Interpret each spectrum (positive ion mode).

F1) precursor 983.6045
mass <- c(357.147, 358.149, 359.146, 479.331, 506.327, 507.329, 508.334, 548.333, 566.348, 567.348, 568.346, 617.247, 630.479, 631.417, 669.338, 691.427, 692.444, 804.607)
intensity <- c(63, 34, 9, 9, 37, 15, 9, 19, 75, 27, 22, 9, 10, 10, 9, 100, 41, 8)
assignment <- c(NA, NA, NA, NA, NA, NA, NA, NA, "C34H48NO6+", NA, NA, "C29H37N4O11+", NA, NA, "C36H49N2O10+", NA, NA, NA)
ID: Tentative composition C52H83N6O12+. Confidence 0.68. Observed at 5.4 min.
Ranked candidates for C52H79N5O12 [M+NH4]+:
  Zotarolimus, COC1CC2CCC(C)C(O)(O2)C(=O)C(=O)N2CCCCC2C(=O)OC(C(C)CC2CCC(n3cnnn3)C(OC)C2)CC(=O)C(C)C=C(C)C(O)C(OC)C(=O)C(C)CC(C)C=CC=CC=C1C, p=0.10
  other, p=0.90

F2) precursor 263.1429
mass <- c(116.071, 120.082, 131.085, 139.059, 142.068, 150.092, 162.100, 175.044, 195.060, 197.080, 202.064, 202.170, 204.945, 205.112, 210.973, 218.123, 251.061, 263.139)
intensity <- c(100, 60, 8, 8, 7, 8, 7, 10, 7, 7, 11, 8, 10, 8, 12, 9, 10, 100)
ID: Low-mass fragments fit 131.085 C10H11+, 116.071 C5H10NO2+. Observed at 2.4 min.

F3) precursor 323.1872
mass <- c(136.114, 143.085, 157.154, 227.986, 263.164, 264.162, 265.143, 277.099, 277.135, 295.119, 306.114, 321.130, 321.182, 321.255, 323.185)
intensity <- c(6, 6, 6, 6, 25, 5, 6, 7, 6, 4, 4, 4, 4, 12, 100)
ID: Losses from the precursor: C2H4O2 to 263.164. Low-mass fragments fit 143.085 C11H11+. Observed at 5.3 min.

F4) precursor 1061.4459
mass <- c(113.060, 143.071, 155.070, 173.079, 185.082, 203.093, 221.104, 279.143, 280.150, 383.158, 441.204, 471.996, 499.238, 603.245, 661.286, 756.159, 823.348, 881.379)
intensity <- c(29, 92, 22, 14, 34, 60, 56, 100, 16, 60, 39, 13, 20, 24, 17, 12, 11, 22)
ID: Losses from the precursor: C6H12O6 to 881.379. Low-mass fragments fit 113.060 C6H9O2+. Observed at 2.2 min.

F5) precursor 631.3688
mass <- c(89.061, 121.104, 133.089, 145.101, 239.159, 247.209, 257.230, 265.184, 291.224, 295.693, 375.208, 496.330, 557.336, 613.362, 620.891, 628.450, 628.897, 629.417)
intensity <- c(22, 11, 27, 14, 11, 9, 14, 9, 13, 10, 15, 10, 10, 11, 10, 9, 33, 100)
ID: Tentative composition C30H56NaO12+. This scan alone may not settle the call. Much of the strong signal is not assigned to this ion. Observed at 6.6 min.

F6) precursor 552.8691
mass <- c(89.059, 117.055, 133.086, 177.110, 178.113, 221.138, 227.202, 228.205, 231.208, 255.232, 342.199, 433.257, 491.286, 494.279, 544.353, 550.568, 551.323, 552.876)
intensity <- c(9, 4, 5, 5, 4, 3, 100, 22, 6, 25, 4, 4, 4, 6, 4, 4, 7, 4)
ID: Low-mass fragments fit 89.059 C4H9O2+. Observed at 6.7 min.

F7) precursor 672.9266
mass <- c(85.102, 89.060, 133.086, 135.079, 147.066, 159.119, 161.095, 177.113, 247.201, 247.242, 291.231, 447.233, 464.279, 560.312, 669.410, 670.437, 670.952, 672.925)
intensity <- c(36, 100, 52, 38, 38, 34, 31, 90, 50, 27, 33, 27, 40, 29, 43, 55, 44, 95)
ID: Low-mass fragments fit 89.060 C4H9O2+. Often a marker: 89.060 (polyethylene glycol unit); isomers are possible. Observed at 6.5 min.

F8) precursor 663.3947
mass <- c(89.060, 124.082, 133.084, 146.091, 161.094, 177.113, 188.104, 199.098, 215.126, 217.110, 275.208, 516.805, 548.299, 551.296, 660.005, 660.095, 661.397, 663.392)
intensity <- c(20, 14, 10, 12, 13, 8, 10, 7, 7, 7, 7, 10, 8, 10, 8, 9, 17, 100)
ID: Tentative composition C33H59O13+. This scan alone may not settle the call. Observed at 6.1 min.

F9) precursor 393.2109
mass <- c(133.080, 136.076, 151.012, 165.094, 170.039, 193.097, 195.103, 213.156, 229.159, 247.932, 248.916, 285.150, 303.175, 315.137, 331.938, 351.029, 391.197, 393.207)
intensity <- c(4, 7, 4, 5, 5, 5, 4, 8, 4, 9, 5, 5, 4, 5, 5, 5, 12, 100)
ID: Tentative composition C16H34NaO9+. Another ion of the same compound would help confirm this. Observed at 2.7 min.

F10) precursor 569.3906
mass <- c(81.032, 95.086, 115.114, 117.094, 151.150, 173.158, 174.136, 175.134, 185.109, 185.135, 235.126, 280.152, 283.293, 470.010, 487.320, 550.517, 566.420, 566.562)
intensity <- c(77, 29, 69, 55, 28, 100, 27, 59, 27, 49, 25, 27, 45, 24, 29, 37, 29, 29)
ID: Low-mass fragments fit 95.086 C7H11+. Observed at 8.5 min.

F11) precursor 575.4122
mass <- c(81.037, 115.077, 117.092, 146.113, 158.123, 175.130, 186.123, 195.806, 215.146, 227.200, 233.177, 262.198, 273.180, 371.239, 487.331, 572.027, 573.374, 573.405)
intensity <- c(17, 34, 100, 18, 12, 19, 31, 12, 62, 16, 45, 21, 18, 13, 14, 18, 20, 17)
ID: Low-mass fragments fit 117.092 C6H13O2+. Observed at 9.1 min.

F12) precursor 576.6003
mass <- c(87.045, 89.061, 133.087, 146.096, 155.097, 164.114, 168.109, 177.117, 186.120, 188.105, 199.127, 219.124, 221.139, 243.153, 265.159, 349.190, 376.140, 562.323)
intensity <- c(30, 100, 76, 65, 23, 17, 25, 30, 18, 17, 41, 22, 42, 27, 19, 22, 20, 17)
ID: Low-mass fragments fit 146.096 C10H12N+, 87.045 C4H7O2+. Observed at 4.2 min.

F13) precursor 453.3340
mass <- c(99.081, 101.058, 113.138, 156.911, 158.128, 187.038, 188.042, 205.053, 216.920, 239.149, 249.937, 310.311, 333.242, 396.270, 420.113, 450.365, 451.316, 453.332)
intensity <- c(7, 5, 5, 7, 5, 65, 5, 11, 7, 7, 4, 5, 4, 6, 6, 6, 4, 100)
assignment <- c("C6H11O+", NA, NA, NA, NA, "C11H7O3+", NA, NA, NA, NA, NA, NA, "C21H33O3+ loss of C9H12", NA, NA, NA, NA, "C30H45O3+ (precursor)")
ID: Tentative composition C30H45O3+. This scan alone may not settle the call. Confidence 0.65. Observed at 10.2 min.

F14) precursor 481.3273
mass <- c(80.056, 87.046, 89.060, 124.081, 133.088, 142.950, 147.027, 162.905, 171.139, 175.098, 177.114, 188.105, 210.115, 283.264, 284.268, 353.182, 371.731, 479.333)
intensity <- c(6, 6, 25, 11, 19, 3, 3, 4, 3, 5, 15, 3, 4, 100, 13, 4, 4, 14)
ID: Tentative composition C29H46NaO4+. Another ion of the same compound would help confirm this. Observed at 7.4 min.

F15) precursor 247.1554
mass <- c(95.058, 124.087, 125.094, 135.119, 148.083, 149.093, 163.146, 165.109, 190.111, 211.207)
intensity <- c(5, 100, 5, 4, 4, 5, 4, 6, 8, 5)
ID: Formula candidates: C13H19N4O+ (50% of fragment height). Observed at 9.8 min.

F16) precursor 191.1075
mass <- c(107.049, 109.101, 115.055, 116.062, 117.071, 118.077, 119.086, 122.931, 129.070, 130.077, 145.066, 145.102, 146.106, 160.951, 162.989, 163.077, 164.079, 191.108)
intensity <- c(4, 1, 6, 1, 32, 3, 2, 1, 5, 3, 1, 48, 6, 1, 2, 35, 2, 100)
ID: The ion is C12H15O2+. May be an in-source fragment. Observed at 3.7 min.

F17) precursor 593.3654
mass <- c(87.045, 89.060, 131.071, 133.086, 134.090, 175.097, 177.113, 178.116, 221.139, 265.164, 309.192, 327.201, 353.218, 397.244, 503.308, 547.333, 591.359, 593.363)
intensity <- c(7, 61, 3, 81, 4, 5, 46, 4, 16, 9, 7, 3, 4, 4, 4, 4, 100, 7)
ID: Low-mass fragments fit 89.060 C4H9O2+, 87.045 C4H7O2+. Often a marker: 89.060 (polyethylene glycol unit); isomers are possible. Observed at 3.0 min.

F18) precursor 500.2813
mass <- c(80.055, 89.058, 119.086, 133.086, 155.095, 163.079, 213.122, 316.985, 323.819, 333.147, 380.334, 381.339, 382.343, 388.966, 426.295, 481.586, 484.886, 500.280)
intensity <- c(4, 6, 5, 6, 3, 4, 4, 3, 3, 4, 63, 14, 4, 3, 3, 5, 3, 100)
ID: Tentative composition C27H43NNaO4S+. Another ion of the same compound would help confirm this. Observed at 4.0 min.

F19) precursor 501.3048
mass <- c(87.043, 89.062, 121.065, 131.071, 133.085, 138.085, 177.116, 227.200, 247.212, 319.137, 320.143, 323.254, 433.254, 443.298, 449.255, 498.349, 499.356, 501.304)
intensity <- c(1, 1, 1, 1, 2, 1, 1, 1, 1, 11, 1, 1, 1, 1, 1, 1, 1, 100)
assignment <- c("C4H7O2+", NA, "C8H9O+", "C6H11O3+", NA, NA, NA, "C14H27O2+", NA, NA, NA, "C18H36NaO3+ loss of C6H10O6", NA, NA, NA, NA, NA, "C24H46NaO9+ (precursor)")
ID: Tentatively CCCCCCCCCCCC(=O)OCCOCCOCCOCCOCCOCC(=O)O or a related isomer (C24H46O9, [M+Na]+). This scan alone may not settle the call. Confidence 0.55. Observed at 6.4 min.
Ranked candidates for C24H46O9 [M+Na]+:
  CCCCCCCCCCCC(=O)OCCOCCOCCOCCOCCOCC(=O)O, p=0.55
  other, p=0.45

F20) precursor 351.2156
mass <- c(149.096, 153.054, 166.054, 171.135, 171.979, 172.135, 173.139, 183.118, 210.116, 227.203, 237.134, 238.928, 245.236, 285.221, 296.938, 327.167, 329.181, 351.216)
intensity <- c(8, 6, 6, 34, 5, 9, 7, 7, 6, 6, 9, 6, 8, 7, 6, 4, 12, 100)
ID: Low-mass fragments fit 173.139 C7H17N4O+, 149.096 C10H13O+. Observed at 4.9 min.

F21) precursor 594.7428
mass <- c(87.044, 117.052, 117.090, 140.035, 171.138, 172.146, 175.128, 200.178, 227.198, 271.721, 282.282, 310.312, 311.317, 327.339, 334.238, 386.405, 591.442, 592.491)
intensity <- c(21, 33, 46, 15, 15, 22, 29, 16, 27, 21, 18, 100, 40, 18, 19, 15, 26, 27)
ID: Low-mass fragments fit 171.138 C10H19O2+, 87.044 C4H7O2+. Observed at 8.8 min.

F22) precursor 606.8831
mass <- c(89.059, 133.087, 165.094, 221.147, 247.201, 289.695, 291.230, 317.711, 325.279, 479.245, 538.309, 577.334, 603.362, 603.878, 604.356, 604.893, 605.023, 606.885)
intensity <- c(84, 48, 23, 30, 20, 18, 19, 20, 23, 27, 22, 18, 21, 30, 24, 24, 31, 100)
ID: Low-mass fragments fit 89.059 C4H9O2+. Often a marker: 89.059 (polyethylene glycol unit); isomers are possible. Observed at 6.6 min.

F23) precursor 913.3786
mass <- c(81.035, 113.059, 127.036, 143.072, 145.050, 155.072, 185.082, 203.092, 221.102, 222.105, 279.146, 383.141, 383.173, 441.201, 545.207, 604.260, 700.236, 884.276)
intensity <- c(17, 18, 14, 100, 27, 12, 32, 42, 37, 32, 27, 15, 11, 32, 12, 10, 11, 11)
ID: Tentative composition C36H65O26+. This scan alone may not settle the call. Observed at 2.3 min.

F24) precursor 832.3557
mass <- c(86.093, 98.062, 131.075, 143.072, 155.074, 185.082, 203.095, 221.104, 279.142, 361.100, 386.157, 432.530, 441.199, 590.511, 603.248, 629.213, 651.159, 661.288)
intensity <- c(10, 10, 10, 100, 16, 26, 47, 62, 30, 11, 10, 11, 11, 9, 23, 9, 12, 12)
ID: Unassigned. Observed at 2.4 min.

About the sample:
Sample origin: Homo sapiens
Mass spectrometer: maXis impact HD
Study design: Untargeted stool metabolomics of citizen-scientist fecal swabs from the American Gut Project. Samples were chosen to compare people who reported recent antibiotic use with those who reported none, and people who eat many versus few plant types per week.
Extract: 90% ethanol-water
Material: stool (fecal swab)
Method: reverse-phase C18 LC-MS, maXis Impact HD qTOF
Title: American Gut Phase 1 - Metabolomics
Tags: human, stool, fecal, metabolome
